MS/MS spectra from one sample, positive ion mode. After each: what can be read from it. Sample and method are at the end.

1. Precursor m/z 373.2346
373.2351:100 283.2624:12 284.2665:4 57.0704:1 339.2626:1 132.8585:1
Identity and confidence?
Ion formula probably C21H34NaO4+. A better scan would help confirm this. RT 6.8 min.

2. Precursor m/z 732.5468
89.0598:100[C4H9O2+] 133.0859:55[C6H13O3+] 177.1121:15[C8H17O4+] 87.0441:9[C4H7O2+] 134.0895:2 131.0700:2 86.0965:2
Identity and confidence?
[M+NH4]+ of C36H74O13; a weak lead is CCCCCCCCCCCCOCCOCCOCCOCCOCCOCCOCCOCCOCCOCCOCCOCCO or something close to it. Likely class: Organooxygen compounds. Confidence 0.59. RT 6.9 min.
Possible structures for C36H74O13 [M+NH4]+ (probability): 59% CCCCCCCCCCCCOCCOCCOCCOCCOCCOCCOCCOCCOCCOCCOCCOCCO; 3% CCCCCCCCCCCCC(O)COCCOCCOCCOCCOCCOCCOCCOCCOCCOCCOCCO; 38% something else

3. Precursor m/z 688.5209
89.0598:100[C4H9O2+] 133.0860:56[C6H13O3+] 177.1122:15[C8H17O4+] 87.0442:8[C4H7O2+] 503.3072:3 221.1375:2
Identity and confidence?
Ion C34H74NO12+, likely [M+NH4]+ of C34H70O12; structure open. Likely class: Organooxygen compounds. Confidence 0.89. RT 6.9 min.
Possible structures for C34H70O12 [M+NH4]+ (probability): 36% CCCCCCCCCCCCOCCOCCOCCOCCOCCOCCOCCOCCOCCOCCOCCO; 4% CCCCCCCCCCC(C)OCCOCCOCCOCCOCCOCCOCCOCCOCCOCCOCCO (in silico); 60% something else

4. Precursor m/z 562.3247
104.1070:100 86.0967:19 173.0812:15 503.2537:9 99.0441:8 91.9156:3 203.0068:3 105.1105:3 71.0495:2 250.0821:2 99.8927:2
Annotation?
Low-mass fragments fit 173.0812 C8H13O4+, 104.1070 C5H14NO+, 99.0441 C5H7O2+, 86.0967 C5H12N+. Often a marker: 104.1070 (choline), 86.0967 (leucine or isoleucine immonium); isomers are possible. Ranked ion formulas (unconfirmed): C31H45N3NaO5+ (79% of fragment height). RT 6.9 min.

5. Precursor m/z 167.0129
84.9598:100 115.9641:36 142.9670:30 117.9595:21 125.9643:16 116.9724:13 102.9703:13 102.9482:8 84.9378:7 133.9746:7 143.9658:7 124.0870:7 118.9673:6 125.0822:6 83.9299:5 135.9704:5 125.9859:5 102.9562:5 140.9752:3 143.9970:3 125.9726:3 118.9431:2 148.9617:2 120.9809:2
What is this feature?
Likely inorganic or metal-containing ion. Confidence 0.80. RT 6.9 min.

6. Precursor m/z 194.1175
194.1175:100[C11H16NO2+ (precursor)] 135.0441:69[C8H7O2+ (loss of C3H9N)] 58.0656:18[C3H8N+] 112.9669:10 148.9773:7 71.9522:6 111.9686:5 107.0494:5[C7H7O+ (loss of C4H9NO)] 130.9663:3 112.9785:3 136.0474:3
Identity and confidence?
[M]+ of C11H16NO2; best candidate, uncertain: (4-carboxyphenyl)methyl-trimethylazanium, C[N+](C)(C)Cc1ccc(C(=O)O)cc1. Confidence 0.52. RT 6.8 min.
Possible structures for C11H16NO2 [M]+ (probability): 52% (4-carboxyphenyl)methyl-trimethylazanium, C[N+](C)(C)Cc1ccc(C(=O)O)cc1; 48% something else

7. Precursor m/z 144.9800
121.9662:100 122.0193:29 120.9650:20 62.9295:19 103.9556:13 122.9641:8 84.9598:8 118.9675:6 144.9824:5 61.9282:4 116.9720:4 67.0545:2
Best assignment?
Likely inorganic or metal-containing ion. Confidence 0.80. RT 6.9 min.

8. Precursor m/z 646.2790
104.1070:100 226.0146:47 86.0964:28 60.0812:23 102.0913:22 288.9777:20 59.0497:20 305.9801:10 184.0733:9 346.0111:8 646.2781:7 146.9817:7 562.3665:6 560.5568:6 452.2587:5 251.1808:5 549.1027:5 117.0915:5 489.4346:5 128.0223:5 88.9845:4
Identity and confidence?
Low-mass fragments fit 117.0915 C6H13O2+, 104.1070 C5H14NO+, 102.0913 C5H12NO+, 86.0964 C5H12N+, 60.0812 C3H10N+, 59.0497 C3H7O+. Often a marker: 104.1070 (choline); isomers are possible. RT 6.9 min.

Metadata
Species: Mus musculus
Mass spectrometer: Q Exactive
Study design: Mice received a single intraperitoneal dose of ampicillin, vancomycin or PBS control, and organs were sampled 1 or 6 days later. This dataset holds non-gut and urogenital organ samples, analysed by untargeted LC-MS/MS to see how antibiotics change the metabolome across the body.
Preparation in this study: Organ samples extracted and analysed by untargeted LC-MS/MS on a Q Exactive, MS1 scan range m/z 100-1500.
Sex: female
Material: blood
Dataset: ABX 3D Mouse Plates 22-28
Tags: 3DMouse
